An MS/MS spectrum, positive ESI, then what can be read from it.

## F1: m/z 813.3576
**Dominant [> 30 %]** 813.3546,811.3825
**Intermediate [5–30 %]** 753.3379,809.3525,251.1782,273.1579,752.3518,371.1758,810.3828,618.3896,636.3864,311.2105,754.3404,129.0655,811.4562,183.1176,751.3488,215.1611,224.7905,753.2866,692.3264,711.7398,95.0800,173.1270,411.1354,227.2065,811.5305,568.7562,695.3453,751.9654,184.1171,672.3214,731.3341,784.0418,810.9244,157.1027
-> Neutral losses: C2H4O2 to 753.3379. Fragments with one fitting formula: 129.0655 C5H9N2O2+. Eluted at 5.6 min.

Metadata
Organism: Homo sapiens
Acquired on: maXis
Study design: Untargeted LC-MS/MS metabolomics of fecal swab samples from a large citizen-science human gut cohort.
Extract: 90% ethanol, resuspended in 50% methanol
Material: feces
Data set: AmericanGut3K dataset
